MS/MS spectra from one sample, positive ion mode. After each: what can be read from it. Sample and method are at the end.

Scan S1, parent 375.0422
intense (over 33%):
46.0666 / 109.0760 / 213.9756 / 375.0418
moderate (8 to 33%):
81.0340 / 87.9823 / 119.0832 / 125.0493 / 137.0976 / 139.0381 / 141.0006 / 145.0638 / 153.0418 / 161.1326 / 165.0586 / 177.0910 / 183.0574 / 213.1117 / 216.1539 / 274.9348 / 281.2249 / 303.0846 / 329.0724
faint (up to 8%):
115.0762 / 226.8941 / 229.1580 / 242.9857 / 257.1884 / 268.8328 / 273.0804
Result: By mass alone: 161.1326 C12H17+, 115.0762 C6H11O2+, 109.0760 C6H9N2+, 81.0340 C5H5O+. RT = 360 s

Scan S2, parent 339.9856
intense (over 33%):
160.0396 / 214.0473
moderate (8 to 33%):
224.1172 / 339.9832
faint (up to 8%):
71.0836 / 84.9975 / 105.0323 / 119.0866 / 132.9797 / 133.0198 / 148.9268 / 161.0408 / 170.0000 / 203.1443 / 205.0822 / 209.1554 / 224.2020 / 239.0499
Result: Ion formula C11H12NNaO4PS2+; adduct and structure open. RT = 353 s

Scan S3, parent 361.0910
intense (over 33%):
149.0228 [C8H5O3+] / 235.0599 [C12H11O5+] / 275.0525 [C12H12NaO6+] / 293.1029 [C15H17O6+] / 361.0901 [C16H18NaO8+ precursor]
moderate (8 to 33%):
87.0452 [C4H7O2+] / 88.9767 / 160.0434 / 170.9264 / 207.0670 [C11H11O4+] / 223.0421 [C5H12NaO8+] / 236.0615 / 282.0594 / 294.0996 / 314.8761 / 343.1870
faint (up to 8%):
73.0403 / 157.0321 / 209.1196 / 251.0711 / 253.1001 / 274.9976 / 289.3185 / 297.0771 / 304.8854 / 329.0787
Result: Best ion formula, uncertain: C16H18NaO8+. (p = 0.80). RT = 352 s.
Structure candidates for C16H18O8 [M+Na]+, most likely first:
0.32 bis(2-acetyloxyethyl) benzene-1,2-dicarboxylate, CC(=O)OCCOC(=O)c1ccccc1C(=O)OCCOC(C)=O
0.12 bis(2-ethoxy-2-oxoethyl) benzene-1,4-dicarboxylate, CCOC(=O)COC(=O)c1ccc(C(=O)OCC(=O)OCC)cc1
0.05 bis(1-methoxy-1-oxopropan-2-yl) benzene-1,2-dicarboxylate, COC(=O)C(C)OC(=O)c1ccccc1C(=O)OC(C)C(=O)OC
0.03 bis(2-ethoxy-2-oxoethyl) benzene-1,2-dicarboxylate, CCOC(=O)COC(=O)c1ccccc1C(=O)OCC(=O)OCC
0.48 not listed

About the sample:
Run type: pooled QC
Method: positive ESI, C18, iterative data-dependent MS/MS, collision energy 20 eV
Dataset: Apple Fruit Methanolic Extraction of Metabolites - Data Dependent LC-MSMS
Tags: apple, methanol, fruit, food, metabolomics
